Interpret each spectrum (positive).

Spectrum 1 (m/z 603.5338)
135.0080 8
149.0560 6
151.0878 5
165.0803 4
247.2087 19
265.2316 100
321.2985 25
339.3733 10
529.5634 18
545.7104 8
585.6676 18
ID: Composition C39H71O4+; not identified further. A better scan would help confirm this. It comes off at 67.7 min.

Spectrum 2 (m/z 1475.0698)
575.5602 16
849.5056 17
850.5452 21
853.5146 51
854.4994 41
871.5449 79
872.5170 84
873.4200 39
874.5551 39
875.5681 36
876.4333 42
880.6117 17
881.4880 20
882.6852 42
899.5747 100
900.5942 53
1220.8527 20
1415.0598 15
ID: Ion formula probably C81H154NO17P2+. Much of the strong signal is not assigned to this ion. It comes off at 67.7 min.

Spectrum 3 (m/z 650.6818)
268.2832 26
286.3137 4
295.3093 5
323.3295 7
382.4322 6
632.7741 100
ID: Composition C43H88NO2+; not identified further. A better scan would help confirm this. Much of the strong signal is not assigned to this ion. It comes off at 67.8 min.

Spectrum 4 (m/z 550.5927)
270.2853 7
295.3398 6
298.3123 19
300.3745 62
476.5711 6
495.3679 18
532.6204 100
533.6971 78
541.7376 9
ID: Reads as inorganic or metal-containing ion. A better scan would help confirm this. Estimated probability 0.57. It comes off at 67.9 min.

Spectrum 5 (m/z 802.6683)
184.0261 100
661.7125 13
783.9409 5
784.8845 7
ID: Ion formula probably C46H93NO7P+. A better scan would help confirm this. Much of the strong signal is not assigned to this ion. It comes off at 68.0 min.

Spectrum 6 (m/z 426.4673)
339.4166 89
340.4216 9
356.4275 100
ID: Composition C28H60NO+; not identified further. A better scan would help confirm this. It comes off at 68.2 min.

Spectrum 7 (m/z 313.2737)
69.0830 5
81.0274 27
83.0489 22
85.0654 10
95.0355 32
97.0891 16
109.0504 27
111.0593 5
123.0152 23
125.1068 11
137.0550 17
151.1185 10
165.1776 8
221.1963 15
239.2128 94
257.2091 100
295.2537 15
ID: Ion formula probably C19H37O3+. A better scan would help confirm this. Much of the strong signal is not assigned to this ion. It comes off at 68.2 min.

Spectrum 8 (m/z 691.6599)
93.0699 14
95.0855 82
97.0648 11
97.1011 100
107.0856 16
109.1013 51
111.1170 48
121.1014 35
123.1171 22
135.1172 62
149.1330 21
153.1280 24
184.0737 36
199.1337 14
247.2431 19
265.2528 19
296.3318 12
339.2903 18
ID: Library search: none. Ranked ion formulas (unconfirmed): C45H87O4+ (94% of fragment height). The first would be C45H86O4 as [M+H]+. Assuming C45H87O4+: peaks explained: 339.2903 C21H39O3+, 265.2528 C18H33O+, 247.2431 C18H31+, 199.1337 C11H19O3+, 153.1280 C10H17O+, 149.1330 C11H17+, 135.1172 C10H15+, 123.1171 C9H15+, 121.1014 C9H13+, 111.1170 C8H15+, 109.1013 C8H13+, 107.0856 C8H11+, 97.1011 C7H13+, 97.0648 C6H9O+, 95.0855 C7H11+, 93.0699 C7H9+. It comes off at 68.2 min.

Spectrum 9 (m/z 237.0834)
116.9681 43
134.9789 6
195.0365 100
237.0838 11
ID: Probably not a sample metabolite as such: calcium adduct ion, CaC8H21O3S+. Estimated probability 0.93. It comes off at 68.3 min.

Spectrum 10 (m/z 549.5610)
95.0854 5 C7H11+
97.1011 5 C7H13+
109.1013 5 C8H13+
111.1169 3 C8H15+
121.1014 1 C9H13+
123.1171 3 C9H15+
125.0960 1 C8H13O+
125.1328 1 C9H17+
135.1171 1 C10H15+
139.1118 1 C9H15O+
149.1329 1 C11H17+
151.1483 1 C11H19+
153.1280 2 C10H17O+
167.1436 1 C11H19O+
177.1633 1 C13H21+
475.4875 2 C33H63O+
495.5144 26 C33H67O2+
549.5621 100 C37H73O2+ (precursor)
ID: Ion formula probably C37H73O2+. Estimated probability 0.78. It comes off at 68.3 min.

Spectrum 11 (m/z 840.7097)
293.1005 5
311.1909 10
474.3813 7 C26H52NO6+
495.4637 100
567.5671 10
595.5793 8
623.5712 6
655.6130 7
781.6956 23 C51H91NO4+•
793.5667 6
822.7390 9
823.7181 26
ID: Composition C53H94NO6+; not identified further. A better scan would help confirm this. Estimated probability 0.98. It comes off at 68.3 min.

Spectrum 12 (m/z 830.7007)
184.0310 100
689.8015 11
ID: Tentatively the lipid PC O-40:1 (C48H96NO7P, [M+H]+). Estimated probability 0.54. It comes off at 68.4 min.

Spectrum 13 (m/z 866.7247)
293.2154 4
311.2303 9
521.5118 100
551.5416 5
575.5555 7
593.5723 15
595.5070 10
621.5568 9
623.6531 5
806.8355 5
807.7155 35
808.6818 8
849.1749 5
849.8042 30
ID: Ion formula probably C55H96NO6+. A better scan would help confirm this. It comes off at 68.5 min.

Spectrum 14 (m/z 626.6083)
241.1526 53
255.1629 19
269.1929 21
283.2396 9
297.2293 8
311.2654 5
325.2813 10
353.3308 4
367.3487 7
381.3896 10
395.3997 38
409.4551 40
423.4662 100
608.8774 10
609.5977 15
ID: Ion formula probably C39H80NO4+. A better scan would help confirm this. It comes off at 68.5 min.

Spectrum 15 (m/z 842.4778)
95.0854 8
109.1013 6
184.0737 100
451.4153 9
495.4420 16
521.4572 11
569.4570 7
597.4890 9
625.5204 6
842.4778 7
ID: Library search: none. No confident formula. By mass alone: 109.1013 C8H13+, 95.0854 C7H11+. It comes off at 68.6 min.

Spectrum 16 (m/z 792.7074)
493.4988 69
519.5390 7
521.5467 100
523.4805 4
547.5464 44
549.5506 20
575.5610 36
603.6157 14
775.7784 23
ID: Ion formula probably C49H94NO6+. It comes off at 68.7 min.

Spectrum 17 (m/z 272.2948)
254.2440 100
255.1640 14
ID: Ion formula probably C17H38NO+. A better scan would help confirm this. Much of the strong signal is not assigned to this ion. It comes off at 68.7 min.

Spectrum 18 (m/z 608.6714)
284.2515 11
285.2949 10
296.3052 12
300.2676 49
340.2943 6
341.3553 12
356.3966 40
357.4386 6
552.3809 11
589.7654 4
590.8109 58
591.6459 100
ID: Ion formula probably C41H86NO+. It comes off at 68.7 min.

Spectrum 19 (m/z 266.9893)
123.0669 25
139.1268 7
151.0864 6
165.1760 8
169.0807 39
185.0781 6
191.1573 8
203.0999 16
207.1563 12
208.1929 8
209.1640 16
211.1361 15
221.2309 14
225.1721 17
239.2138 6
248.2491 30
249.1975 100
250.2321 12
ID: Reads as inorganic or metal-containing ion. A better scan would help confirm this. Estimated probability 0.78. It comes off at 68.8 min.

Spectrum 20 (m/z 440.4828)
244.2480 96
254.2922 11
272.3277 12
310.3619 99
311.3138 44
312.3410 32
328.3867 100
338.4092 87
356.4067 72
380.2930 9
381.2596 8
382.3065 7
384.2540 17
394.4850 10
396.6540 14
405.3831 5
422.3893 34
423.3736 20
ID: Composition C29H62NO+; not identified further. A better scan would help confirm this. Much of the strong signal is not assigned to this ion. It comes off at 68.8 min.

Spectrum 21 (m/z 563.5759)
95.0854 12 C7H11+
97.1011 10 C7H13+
109.1013 9 C8H13+
111.1170 7 C8H15+
121.1013 3 C9H13+
123.1172 6 C9H15+
125.0964 3 C8H13O+
125.1326 3 C9H17+
135.1172 4 C10H15+
137.1330 4 C10H17+
139.1122 4 C9H15O+
149.1328 4 C11H17+
153.1275 3 C10H17O+
163.1485 3 C12H19+
167.1434 3 C11H19O+
489.5035 3 C34H65O+
509.5303 39 C34H69O2+
563.5773 100 C38H75O2+ (precursor)
ID: Ion formula probably C38H75O2+. A better scan would help confirm this. Estimated probability 0.79. It comes off at 68.8 min.

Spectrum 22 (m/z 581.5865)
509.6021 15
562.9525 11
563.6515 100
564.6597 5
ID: Ion formula probably C38H77O3+. Another ion of the same compound would help confirm this. It comes off at 68.9 min.

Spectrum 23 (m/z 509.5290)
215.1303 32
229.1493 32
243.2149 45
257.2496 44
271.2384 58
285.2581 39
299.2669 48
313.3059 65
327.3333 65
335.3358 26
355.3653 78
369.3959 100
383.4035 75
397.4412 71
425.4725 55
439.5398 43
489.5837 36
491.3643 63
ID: Ion formula probably C34H69O2+. A better scan would help confirm this. Much of the strong signal is not assigned to this ion. It comes off at 68.9 min.

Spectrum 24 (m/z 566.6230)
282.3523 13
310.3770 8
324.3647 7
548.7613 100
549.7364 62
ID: Ion formula probably C38H80NO+. A better scan would help confirm this. It comes off at 69.0 min.

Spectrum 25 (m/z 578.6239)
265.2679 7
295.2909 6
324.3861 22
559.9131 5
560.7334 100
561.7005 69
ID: Composition C39H80NO+; not identified further. A better scan would help confirm this. It comes off at 69.0 min.

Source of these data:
Source: Homo sapiens
Instrument: LTQ Orbitrap Velos
Sample: time: 12 hours; method: lipidomics, positive mode; treatment: mock infection; material: Calu-3 2B4 cells
Project: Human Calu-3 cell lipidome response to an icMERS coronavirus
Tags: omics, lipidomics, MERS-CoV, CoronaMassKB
